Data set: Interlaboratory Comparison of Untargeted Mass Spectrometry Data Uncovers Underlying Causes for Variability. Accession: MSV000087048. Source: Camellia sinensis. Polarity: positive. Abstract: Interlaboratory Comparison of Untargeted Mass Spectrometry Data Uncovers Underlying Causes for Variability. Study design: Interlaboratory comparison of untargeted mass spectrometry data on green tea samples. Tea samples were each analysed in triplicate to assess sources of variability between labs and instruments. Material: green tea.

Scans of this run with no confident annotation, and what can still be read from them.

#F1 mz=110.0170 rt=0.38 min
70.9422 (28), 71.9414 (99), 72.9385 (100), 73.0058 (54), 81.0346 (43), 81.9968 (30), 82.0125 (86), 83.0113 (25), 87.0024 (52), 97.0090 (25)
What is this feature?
Reads as inorganic or metal-containing ion. A better scan would help confirm this. Confidence 0.78.

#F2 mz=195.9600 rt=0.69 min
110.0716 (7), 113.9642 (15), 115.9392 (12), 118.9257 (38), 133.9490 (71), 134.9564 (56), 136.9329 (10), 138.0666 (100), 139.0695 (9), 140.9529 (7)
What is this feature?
Reads as inorganic or metal-containing ion. Confidence 0.80.

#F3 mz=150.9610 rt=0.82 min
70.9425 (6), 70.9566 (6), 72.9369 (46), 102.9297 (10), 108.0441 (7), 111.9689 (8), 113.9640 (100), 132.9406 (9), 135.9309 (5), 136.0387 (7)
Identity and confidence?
Reads as inorganic or metal-containing ion. Confidence 0.80.

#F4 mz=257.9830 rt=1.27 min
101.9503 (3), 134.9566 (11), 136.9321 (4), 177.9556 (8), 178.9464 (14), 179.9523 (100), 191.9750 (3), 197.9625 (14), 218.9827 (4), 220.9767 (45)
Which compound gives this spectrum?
Reads as inorganic or metal-containing ion. Confidence 0.80.

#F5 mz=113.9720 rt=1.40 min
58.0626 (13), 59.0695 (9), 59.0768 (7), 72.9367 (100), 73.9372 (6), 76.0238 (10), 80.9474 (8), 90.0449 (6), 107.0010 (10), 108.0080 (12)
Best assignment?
Reads as inorganic or metal-containing ion. A better scan would help confirm this. Confidence 0.78.

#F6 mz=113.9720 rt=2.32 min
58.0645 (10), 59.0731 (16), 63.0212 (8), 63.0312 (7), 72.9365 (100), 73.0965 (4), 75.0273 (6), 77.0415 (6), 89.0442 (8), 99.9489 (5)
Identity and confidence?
Reads as inorganic or metal-containing ion. Confidence 0.80.

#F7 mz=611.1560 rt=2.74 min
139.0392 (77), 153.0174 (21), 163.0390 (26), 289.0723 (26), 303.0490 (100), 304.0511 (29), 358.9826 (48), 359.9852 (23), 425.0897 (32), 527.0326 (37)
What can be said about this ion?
Best ion formula, uncertain: C27H31O16+. A better scan would help confirm this. Confidence 0.90.
Peak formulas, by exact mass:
- 425.0897 = C15H21O14+
- 303.0490 = C15H11O7+
- 289.0723 = C15H13O6+
- 163.0390 = C9H7O3+
- 153.0174 = C7H5O4+
- 139.0392 = C7H7O3+

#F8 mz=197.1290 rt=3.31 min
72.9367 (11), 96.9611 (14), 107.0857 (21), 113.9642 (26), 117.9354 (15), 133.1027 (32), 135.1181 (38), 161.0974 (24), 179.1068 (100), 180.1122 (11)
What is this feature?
Best ion formula, uncertain: C10H17N2O2+. Some main peaks are unassigned, so the spectrum may be mixed.

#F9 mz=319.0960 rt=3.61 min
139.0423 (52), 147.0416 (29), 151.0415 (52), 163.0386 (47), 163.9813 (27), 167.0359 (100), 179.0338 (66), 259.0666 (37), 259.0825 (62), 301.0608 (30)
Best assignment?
Best ion formula, uncertain: C20H15O4+. A better scan would help confirm this.

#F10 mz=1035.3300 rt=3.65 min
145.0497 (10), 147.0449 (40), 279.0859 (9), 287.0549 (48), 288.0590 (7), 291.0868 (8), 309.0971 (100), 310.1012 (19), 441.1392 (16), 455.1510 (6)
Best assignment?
Best ion formula, uncertain: C48H59O25+. Confidence 0.65.
Peak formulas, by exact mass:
- 441.1392 = C20H25O11+
- 309.0971 = C15H17O7+
- 291.0868 = C15H15O6+
- 287.0549 = C15H11O6+
- 279.0859 = C14H15O6+
- 147.0449 = C9H7O2+
- 145.0497 = C6H9O4+

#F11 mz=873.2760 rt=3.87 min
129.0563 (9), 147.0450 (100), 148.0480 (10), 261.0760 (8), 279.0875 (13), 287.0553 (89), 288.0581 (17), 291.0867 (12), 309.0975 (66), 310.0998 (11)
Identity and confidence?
Best ion formula, uncertain: C42H49O20+. This ion alone may not settle the call. Confidence 0.68.
Peak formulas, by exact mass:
- 309.0975 = C15H17O7+
- 291.0867 = C15H15O6+
- 287.0553 = C15H11O6+
- 279.0875 = C14H15O6+
- 261.0760 = C14H13O5+
- 147.0450 = C9H7O2+

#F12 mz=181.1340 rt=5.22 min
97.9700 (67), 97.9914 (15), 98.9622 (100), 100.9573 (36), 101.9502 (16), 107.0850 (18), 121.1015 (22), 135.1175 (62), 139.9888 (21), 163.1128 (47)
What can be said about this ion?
Best ion formula, uncertain: C10H17N2O+. This ion alone may not settle the call.

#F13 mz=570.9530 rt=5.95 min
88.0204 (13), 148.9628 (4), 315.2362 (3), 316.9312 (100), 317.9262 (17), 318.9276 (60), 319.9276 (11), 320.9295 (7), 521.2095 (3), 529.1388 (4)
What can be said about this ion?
Reads as inorganic or metal-containing ion. Confidence 0.80.

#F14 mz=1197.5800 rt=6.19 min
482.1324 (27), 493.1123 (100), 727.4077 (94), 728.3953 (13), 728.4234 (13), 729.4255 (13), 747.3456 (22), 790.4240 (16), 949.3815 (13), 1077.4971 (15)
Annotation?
Ion C61H90NaO22+, likely [M+Na]+ of C61H90O22; structure open. This ion alone may not settle the call. Confidence 0.77.
Peak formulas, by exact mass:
- 949.3815 = C48H62NaO18+

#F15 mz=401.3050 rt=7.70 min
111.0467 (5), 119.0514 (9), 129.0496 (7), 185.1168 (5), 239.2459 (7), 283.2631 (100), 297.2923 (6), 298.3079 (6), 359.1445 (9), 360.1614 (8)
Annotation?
Best ion formula, uncertain: C26H41O3+. Confidence 0.69.
Ranked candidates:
- 0.08 Maxacalcitol, C=C1C(=CC=C2CCCC3(C)C2CCC3C(C)OCCC(C)(C)O)CC(O)CC1O as [M+H-H2O]+
- 0.05 Inecalcitol, CC(CC#CC(C)(C)O)C1CCC2C(=CC=C3CC(O)CC(O)C3)CCCC21C as [M+H]+
- 0.87 not listed
Peak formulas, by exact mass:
- 283.2631 = C18H35O2+
- 185.1168 = C10H17O3+
